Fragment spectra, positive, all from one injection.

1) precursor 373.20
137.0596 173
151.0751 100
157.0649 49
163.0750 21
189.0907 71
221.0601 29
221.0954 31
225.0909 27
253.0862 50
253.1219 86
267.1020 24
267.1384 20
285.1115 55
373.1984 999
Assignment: Unknown. tR 3.7 min.

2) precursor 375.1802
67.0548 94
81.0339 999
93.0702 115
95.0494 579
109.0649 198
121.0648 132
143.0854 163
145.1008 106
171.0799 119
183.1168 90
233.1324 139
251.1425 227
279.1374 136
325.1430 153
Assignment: Small ions: 145.1008 C11H13+, 143.0854 C11H11+, 121.0648 C8H9O+, 109.0649 C7H9O+, 95.0494 C6H7O+, 93.0702 C7H9+, 81.0339 C5H5O+, 67.0548 C5H7+. tR 3.7 min.

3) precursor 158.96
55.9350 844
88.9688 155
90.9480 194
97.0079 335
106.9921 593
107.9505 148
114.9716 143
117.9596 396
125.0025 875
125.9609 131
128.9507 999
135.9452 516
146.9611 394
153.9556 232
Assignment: Likely inorganic or metal-containing ion. (p = 0.80). tR 3.7 min.

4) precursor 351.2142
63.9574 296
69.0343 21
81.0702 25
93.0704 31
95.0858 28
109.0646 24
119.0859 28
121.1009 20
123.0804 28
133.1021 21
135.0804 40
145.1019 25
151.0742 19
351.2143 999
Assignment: Small ions: 145.1019 C11H13+, 133.1021 C10H13+, 123.0804 C8H11O+, 119.0859 C9H11+, 95.0858 C7H11+, 93.0704 C7H9+, 81.0702 C6H9+. tR 3.8 min.

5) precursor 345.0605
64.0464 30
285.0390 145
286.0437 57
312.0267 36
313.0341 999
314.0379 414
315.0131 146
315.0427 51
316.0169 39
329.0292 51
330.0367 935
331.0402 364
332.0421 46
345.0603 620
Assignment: No confident match or formula. tR 3.7 min.

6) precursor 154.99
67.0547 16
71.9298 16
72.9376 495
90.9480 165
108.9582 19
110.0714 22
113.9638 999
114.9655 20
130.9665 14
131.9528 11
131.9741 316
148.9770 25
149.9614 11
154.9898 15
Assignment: Likely inorganic or metal-containing ion. (p = 0.80). tR 3.7 min.

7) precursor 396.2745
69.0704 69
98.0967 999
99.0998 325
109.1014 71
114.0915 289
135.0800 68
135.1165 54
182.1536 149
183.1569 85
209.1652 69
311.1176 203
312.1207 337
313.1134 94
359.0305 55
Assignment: Small ions: 135.1165 C10H15+, 114.0915 C6H12NO+, 109.1014 C8H13+, 98.0967 C6H12N+, 69.0704 C5H9+. tR 3.7 min.

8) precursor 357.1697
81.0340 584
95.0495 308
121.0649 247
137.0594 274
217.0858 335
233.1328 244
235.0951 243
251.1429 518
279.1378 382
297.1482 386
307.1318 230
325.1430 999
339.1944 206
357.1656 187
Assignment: Small ions: 121.0649 C8H9O+, 95.0495 C6H7O+, 81.0340 C5H5O+. tR 3.7 min.

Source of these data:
Organism or sample type: Euphorbiaceae
MS platform: Q-Exactive Plus
Preparation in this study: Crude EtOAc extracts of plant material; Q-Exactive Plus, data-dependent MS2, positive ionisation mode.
Material: plant crude extract
Method: Q-Exactive Plus, ddMS2, positive mode
Extract: ethyl acetate
Setting: New Caledonia
Data set: New Caledonian Euphorbiaceae part1
Keywords: euphorbiaceae, new-caledonia
